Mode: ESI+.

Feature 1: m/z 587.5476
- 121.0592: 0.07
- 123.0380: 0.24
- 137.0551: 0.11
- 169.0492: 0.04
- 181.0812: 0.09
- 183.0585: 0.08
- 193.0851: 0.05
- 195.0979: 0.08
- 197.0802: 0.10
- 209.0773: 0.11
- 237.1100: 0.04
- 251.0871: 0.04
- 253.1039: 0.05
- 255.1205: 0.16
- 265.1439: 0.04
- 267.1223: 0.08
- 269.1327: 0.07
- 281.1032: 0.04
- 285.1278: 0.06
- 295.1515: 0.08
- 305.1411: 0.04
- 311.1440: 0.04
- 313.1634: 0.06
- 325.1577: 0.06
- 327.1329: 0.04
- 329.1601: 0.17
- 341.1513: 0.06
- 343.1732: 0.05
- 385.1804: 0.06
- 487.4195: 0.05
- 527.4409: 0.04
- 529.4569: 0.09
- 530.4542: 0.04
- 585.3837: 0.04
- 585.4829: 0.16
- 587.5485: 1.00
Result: Best ion formula, uncertain: C36H72N2NaO2+. Another ion of the same compound would help confirm this. tR 12.0 min.

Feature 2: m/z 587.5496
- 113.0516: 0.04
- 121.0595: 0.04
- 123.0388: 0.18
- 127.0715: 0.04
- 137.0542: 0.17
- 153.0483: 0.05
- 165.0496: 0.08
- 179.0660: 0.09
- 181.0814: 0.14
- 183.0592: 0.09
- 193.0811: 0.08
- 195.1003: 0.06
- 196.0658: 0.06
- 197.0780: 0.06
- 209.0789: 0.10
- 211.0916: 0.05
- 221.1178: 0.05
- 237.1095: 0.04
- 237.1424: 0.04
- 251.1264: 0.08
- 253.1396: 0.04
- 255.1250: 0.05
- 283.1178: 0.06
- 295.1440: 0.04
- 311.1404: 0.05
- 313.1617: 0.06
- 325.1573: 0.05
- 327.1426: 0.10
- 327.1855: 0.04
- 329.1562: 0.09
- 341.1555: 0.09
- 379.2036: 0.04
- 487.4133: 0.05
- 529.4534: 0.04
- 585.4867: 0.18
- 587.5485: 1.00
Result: Best ion formula, uncertain: C36H72N2NaO2+. Another ion of the same compound would help confirm this. tR 12.1 min.

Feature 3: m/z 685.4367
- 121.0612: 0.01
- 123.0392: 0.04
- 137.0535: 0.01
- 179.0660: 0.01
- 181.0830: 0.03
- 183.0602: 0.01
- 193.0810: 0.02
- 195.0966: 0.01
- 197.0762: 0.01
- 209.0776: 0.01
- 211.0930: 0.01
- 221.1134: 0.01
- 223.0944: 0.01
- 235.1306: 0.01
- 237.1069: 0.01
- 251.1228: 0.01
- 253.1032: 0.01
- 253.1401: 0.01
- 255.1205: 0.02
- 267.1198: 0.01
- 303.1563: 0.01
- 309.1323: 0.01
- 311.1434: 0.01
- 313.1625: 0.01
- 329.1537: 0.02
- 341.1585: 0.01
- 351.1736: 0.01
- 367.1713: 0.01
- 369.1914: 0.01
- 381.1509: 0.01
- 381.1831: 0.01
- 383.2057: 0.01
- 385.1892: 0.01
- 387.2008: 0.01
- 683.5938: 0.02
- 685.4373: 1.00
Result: Ion formula C42H63NaO4P+; adduct and structure open. Another ion of the same compound would help confirm this. tR 13.7 min.

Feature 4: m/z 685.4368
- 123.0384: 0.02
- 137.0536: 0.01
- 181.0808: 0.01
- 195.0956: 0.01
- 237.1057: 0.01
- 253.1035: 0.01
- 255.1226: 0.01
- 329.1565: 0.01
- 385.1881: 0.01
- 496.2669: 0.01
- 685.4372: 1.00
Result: Ion formula C42H63NaO4P+; adduct and structure open. Another ion of the same compound would help confirm this. tR 13.7 min.

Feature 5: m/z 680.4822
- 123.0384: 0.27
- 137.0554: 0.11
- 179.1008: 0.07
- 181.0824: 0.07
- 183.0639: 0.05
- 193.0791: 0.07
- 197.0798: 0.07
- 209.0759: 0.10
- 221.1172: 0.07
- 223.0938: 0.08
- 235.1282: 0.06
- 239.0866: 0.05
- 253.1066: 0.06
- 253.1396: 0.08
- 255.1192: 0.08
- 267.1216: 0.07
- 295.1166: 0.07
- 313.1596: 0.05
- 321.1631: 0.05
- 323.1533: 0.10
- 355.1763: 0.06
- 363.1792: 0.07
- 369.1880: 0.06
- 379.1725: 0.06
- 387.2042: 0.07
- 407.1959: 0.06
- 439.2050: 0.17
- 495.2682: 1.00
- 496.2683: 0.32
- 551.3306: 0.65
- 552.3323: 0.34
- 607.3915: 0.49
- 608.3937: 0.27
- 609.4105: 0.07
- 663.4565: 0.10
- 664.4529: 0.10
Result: [M+NH4]+ of C42H63O4P, probably Tris(2,4-di-tert-butylphenyl)phosphate, CC(C)(C)c1ccc(OP(=O)(Oc2ccc(C(C)(C)C)cc2C(C)(C)C)Oc2ccc(C(C)(C)C)cc2C(C)(C)C)c(C(C)(C)C)c1. Class: Organic phosphoric acids and derivatives. Confidence 0.79. tR 13.7 min.
Peak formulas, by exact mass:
664.4529 C41H63NO4P+ (CH4 lost)
663.4565 C42H64O4P+ (NH3 lost)
609.4105 C38H58O4P+ (C4H9N lost)
607.3915 C38H56O4P+ (C4H11N lost)
551.3306 C34H48O4P+
495.2682 C30H40O4P+
439.2050 C26H32O4P+
387.2042 C23H32O3P+
313.1596 C23H21O+
239.0866 C19H11+
Ranked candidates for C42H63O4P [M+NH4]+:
Tris(2,4-di-tert-butylphenyl)phosphate, CC(C)(C)c1ccc(OP(=O)(Oc2ccc(C(C)(C)C)cc2C(C)(C)C)Oc2ccc(C(C)(C)C)cc2C(C)(C)C)c(C(C)(C)C)c1: 79%
other: 21%

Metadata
Sample origin: Homo sapiens
Instrument: maXis
Method: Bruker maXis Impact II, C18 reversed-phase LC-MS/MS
Extract: ethyl acetate and methanol
Clinical group: cystic fibrosis
Material: sputum
Project: Longitudinal CF Sputum Samples
Keywords: Cystic Fibrosis
